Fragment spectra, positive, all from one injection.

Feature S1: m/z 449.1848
417.1591 19 C19H31O6P2+ (loss of CH4O)
361.0967 15 C15H23O6P2+ (loss of C5H12O)
353.1880 9 C19H30O4P+ (loss of CH5O3P)
243.0183 87 C6H13O6P2+
213.0080 17 C5H11O5P2+
179.0470 15 C6H12O4P+
165.0313 24 C5H10O4P+
149.0363 15 C5H10O3P+
147.0208 50 C5H8O3P+
117.0100 100
Result: Ion formula probably C20H35O7P2+. Retention time: 385 s.

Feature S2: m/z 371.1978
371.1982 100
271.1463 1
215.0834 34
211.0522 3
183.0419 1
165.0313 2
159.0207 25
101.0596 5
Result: Reads as metal adduct ion. Retention time: 386 s.

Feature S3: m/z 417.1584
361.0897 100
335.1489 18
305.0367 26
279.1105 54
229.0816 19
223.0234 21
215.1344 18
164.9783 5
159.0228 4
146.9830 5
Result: Ion formula probably C19H31O6P2+. A better scan would help confirm this. Retention time: 391 s.

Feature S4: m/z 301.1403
284.0775 4
283.1837 9
259.2600 2
255.1608 8
245.0645 4
241.1051 9
240.1491 100 C15H21NaO+•
Result: Tentatively 2-O-butan-2-yl 1-O-butyl benzene-1,2-dicarboxylate, CCCCOC(=O)c1ccccc1C(=O)OC(C)CC or a related isomer (C16H22O4, [M+Na]+). Class: Benzene and substituted derivatives. This ion alone may not settle the call. Retention time: 396 s.

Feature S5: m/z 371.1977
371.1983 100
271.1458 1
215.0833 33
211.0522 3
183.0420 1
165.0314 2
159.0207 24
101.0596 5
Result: Reads as metal adduct ion. Retention time: 396 s.

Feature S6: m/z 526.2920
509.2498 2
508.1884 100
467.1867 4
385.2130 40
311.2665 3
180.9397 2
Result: Ion formula probably C30H36N7O2+. Much of the strong signal is not assigned to this ion. Retention time: 400 s.

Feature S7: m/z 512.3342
512.3348 56 C24H51NO8P+ precursor
494.3248 12 C24H49NO7P+ (loss of H2O)
329.2693 2
258.1102 5 C8H21NO6P+
184.0734 100 C5H15NO4P+
124.9999 2
104.1069 75 C5H14NO+
Result: Tentatively the lipid LPC 16:0;O (C24H50NO8P, [M+H]+). Retention time: 400 s.

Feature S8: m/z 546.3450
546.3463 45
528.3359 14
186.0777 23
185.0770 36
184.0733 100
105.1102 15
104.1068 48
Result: Losses from the precursor: H2O to 528.3359. Low-mass fragments fit 104.1068 C5H14NO+. Often a marker: 104.1068 (choline); isomers are possible. Retention time: 404 s.

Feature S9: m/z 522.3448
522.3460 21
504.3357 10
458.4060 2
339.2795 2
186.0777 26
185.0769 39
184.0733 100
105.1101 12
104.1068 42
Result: Tentatively the lipid LPC 18:2 (C26H50NO7P, [M+H]+). What was isolated is the M+2 isotope of that ion. Retention time: 408 s.

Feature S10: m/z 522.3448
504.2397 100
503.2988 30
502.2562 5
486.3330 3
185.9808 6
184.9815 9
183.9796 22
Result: Ion formula probably C26H51NO7P+. What was isolated is the M+2 isotope of that ion. Retention time: 409 s.

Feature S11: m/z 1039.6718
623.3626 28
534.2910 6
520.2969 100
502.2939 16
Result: Ion formula probably C52H101N2O14P2+. A better scan would help confirm this. Much of the strong signal is not assigned to this ion. Retention time: 411 s.

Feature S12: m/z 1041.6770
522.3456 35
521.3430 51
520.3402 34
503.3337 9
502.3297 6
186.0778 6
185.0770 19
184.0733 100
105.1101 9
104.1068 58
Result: Ion formula probably C52H101N2O14P2+. What was isolated is the M+2 isotope of that ion. Retention time: 414 s.

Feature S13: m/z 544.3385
544.3387 17 C28H51NO7P+ precursor
526.3300 6 C28H49NO6P+ (loss of H2O)
485.2545 79
484.2523 21
184.0734 100 C5H15NO4P+
146.9818 7
105.1103 7
104.1069 61 C5H14NO+
Result: Probably LPC 20:4, C28H50NO7P, as [M+H]+. Retention time: 416 s.

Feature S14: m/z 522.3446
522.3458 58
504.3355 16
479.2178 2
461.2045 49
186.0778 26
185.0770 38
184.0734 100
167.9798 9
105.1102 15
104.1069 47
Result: Losses from the precursor: H2O to 504.3355. Low-mass fragments fit 104.1069 C5H14NO+. Often a marker: 104.1069 (choline); isomers are possible. Retention time: 420 s.

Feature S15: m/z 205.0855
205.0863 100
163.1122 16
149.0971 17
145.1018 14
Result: The ion is C12H13O3+. A better scan would help confirm this. Retention time: 422 s.

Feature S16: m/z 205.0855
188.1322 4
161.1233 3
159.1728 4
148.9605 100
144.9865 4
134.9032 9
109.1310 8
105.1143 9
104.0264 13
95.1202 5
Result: Ion formula probably C12H13O3+. A better scan would help confirm this. Much of the strong signal is not assigned to this ion. Retention time: 423 s.

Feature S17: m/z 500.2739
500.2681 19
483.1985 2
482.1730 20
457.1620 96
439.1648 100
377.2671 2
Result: The ion is C23H44NNaO7P+. A better scan would help confirm this. Much of the strong signal is not assigned to this ion. Retention time: 423 s.

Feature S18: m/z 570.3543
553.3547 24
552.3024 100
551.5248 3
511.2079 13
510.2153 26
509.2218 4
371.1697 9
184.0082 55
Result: Ion formula probably C30H53NO7P+. A better scan would help confirm this. Much of the strong signal is not assigned to this ion. Retention time: 424 s.

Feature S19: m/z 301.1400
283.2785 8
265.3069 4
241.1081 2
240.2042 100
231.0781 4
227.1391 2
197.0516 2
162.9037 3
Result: The ion is C16H22NaO4+. This ion alone may not settle the call. Retention time: 426 s.

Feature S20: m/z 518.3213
518.3221 21 C24H50NNaO7P+ precursor
459.2484 95 C21H41NaO7P+ (loss of C3H9N)
335.2554 3
313.2738 67 C19H37O3+
146.9818 100 C2H5NaO4P+
104.1069 2
Result: Tentatively the lipid LPC 16:0 (C24H50NO7P, [M+Na]+). Retention time: 432 s.

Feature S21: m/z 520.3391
520.3399 21 C26H51NO7P+ precursor
502.3300 9 C26H49NO6P+ (loss of H2O)
461.2547 7
460.2523 3
337.2748 2
315.2802 3
314.2771 2
184.0734 100 C5H15NO4P+
146.9819 8
104.1069 41 C5H14NO+
Result: C26H51NO7P+; most likely C26H50NO7P as [M+H]+. No structure assigned. Retention time: 432 s.

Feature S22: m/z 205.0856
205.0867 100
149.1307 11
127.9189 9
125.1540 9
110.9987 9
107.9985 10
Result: Ion formula probably C12H13O3+. Retention time: 433 s.

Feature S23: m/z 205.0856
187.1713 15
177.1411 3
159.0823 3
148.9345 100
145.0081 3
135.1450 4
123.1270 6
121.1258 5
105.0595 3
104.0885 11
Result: Ion formula probably C12H13O3+. A better scan would help confirm this. Much of the strong signal is not assigned to this ion. Retention time: 433 s.

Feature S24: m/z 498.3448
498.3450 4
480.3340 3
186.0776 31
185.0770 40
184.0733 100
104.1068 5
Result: Ion formula probably C24H51NO7P+. What was isolated is the M+2 isotope of that ion. Retention time: 436 s.

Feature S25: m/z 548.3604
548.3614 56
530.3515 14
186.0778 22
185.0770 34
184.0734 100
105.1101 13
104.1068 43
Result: Tentatively the lipid LPC 20:3 (C28H52NO7P, [M+H]+). What was isolated is the M+2 isotope of that ion. Retention time: 439 s.

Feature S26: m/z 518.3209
518.3229 19 C24H50NNaO7P+ precursor
459.2485 100 C21H41NaO7P+ (loss of C3H9N)
335.2563 2
313.2739 57 C19H37O3+
146.9819 87 C2H5NaO4P+
104.1069 11 C5H14NO+
Result: Tentatively the lipid LPC 16:0 (C24H50NO7P, [M+Na]+). Retention time: 442 s.

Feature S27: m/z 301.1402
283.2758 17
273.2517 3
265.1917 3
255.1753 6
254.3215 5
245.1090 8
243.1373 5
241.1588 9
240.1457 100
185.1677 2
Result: The ion is C16H22NaO4+. This ion alone may not settle the call. Retention time: 448 s.

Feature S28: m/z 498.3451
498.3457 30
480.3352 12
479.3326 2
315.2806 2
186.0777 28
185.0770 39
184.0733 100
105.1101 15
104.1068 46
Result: Ion formula probably C24H51NO7P+. What was isolated is the M+2 isotope of that ion. Retention time: 450 s.

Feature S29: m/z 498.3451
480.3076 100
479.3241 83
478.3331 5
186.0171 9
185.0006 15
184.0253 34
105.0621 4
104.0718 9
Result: Ion formula probably C24H51NO7P+. What was isolated is the M+2 isotope of that ion. Retention time: 451 s.

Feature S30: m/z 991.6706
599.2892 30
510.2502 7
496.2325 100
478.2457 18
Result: The ion is C48H101N2O14P2+. A better scan would help confirm this. Retention time: 452 s.

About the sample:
Sample origin: Homo sapiens
MS platform: LTQ Velos ETD
Method: LC-MS/MS lipidomics positive mode
Clinical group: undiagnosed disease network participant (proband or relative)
Material: blood plasma
Title: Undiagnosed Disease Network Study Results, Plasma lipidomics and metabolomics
